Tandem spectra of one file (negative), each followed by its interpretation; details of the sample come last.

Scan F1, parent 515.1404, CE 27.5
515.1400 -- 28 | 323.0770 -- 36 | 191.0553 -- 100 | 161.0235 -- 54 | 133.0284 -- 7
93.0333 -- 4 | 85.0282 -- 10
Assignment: Ion formula probably C22H27O14-. The call may need more than this one scan.

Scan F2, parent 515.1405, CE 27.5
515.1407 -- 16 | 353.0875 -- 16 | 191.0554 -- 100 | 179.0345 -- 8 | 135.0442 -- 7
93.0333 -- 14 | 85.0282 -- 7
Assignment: Ion formula probably C22H27O14-. The call may need more than this one scan.
Candidates for C22H28O14 [M-H]-, with the chance of each: 10% O=C(C=Cc1ccc(OC2OC(CO)C(O)C(O)C2O)c(O)c1)OC1CC(O)(C(=O)O)CC(O)C1O; 4% 4-O-(4-O-glucopyranosylcaffeoyl)quinic acid, O=C(C=Cc1ccc(OC2OC(CO)C(O)C(O)C2O)c(O)c1)OC1C(O)CC(O)(C(=O)O)CC1O; 86% something else
Peaks: 515.1407 = C22H27O14- (precursor); 353.0875 = C16H17O9-; 191.0554 = C7H11O6-; 179.0345 = C9H7O4-

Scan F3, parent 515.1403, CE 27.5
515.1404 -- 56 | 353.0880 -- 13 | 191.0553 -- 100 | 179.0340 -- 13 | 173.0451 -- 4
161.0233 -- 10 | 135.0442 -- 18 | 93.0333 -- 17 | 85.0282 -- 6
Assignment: Ion formula probably C22H27O14-. The call may need more than this one scan.

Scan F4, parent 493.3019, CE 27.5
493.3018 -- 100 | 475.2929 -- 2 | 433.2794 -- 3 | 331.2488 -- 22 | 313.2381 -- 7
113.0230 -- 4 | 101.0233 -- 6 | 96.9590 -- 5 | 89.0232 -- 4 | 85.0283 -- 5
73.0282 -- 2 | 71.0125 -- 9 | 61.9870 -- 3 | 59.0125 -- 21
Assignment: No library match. Formula candidates: C25H41N4O6- (score 0.15, explains 82%). Mass differences fit H2O to 475.2929, C6H10O5 to 331.2488, C6H12O6 to 313.2381.

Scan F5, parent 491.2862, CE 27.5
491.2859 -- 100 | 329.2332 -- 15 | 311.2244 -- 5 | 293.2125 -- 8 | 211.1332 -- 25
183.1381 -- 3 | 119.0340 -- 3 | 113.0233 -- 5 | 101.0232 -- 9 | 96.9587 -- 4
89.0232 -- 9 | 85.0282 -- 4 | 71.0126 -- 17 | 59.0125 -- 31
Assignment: Ion formula probably C24H43O10-. The call may need more than this one scan.

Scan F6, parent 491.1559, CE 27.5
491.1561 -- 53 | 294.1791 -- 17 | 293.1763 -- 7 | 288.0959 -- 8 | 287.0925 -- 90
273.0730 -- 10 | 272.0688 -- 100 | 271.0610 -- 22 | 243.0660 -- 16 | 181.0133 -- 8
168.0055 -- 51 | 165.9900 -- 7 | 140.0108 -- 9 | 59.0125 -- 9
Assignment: C24H27O11-; most likely C24H28O11 as [M-H]-. No structure assigned.
Peaks: 491.1561 = C24H27O11- (precursor); 287.0925 = C16H15O5-; 272.0688 = C15H12O5-•; 271.0610 = C15H11O5-; 243.0660 = C14H11O4-

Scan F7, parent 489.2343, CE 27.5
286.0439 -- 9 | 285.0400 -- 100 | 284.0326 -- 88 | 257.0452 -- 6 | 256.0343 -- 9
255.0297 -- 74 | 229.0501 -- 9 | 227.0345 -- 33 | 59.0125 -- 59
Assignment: Ion formula probably C23H37O11-. The call may need more than this one scan.

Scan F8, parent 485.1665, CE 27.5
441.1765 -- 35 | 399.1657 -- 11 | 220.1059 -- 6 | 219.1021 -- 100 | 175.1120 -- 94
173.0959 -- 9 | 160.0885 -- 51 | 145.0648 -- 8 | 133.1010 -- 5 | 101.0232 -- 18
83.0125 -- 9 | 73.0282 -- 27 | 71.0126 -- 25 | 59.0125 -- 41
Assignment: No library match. No confident formula. Mass differences fit CO2 to 441.1765, C3H2O3 to 399.1657. Fragments with one fitting formula: 160.0885 C9H10N3-.

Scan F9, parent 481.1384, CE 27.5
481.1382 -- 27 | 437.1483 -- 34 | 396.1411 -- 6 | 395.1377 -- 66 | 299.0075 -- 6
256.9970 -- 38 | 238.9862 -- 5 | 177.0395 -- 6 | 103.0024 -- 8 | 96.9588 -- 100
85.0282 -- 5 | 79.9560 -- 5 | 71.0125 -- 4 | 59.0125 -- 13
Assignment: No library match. No confident formula. Mass differences fit CO2 to 437.1483, C3H2O3 to 395.1377.

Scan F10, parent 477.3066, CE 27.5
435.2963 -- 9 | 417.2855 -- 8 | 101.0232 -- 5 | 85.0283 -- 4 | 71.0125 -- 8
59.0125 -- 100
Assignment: C24H45O9-; most likely C24H46O9 as [M-H]-. No structure assigned.

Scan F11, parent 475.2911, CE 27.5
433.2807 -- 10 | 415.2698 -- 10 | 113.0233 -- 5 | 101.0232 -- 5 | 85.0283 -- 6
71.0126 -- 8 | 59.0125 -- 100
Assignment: Composition C24H43O9-; not identified further.

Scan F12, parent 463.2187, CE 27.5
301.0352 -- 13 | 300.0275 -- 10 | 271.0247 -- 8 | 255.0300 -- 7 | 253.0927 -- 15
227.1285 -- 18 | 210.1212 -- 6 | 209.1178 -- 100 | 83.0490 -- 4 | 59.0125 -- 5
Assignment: Ion formula probably C21H35O11-. The call may need more than this one scan.
Peaks: 253.0927 = C9H17O8-; 227.1285 = C12H19O4-; 209.1178 = C12H17O3-

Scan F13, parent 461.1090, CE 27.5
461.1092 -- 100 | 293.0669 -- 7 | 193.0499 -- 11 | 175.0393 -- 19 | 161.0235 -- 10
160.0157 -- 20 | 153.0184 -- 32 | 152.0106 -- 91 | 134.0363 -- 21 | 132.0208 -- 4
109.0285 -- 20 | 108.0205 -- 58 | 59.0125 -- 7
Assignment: C22H21O11-; most likely C22H22O11 as [M-H]-. No structure assigned.

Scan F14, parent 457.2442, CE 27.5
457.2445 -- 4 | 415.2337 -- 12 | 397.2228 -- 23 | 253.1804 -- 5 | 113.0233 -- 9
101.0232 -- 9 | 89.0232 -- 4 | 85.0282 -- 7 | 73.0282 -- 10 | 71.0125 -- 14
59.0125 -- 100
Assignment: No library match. No confident formula. Mass differences fit C2H2O to 415.2337, C2H4O2 to 397.2228.

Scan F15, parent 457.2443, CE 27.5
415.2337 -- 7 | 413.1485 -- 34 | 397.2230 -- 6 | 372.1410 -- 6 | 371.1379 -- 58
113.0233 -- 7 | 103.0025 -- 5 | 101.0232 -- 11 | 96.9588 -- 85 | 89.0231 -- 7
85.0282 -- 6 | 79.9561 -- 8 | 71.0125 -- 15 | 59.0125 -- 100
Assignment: Ion formula probably C23H37O9-.

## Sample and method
Organism listed for the study: Portulaca oleracea
Mass spectrometer: Q Exactive
Data set: Reference metabolome of Portulaca oleracea, several tissues, redundant spectra removed
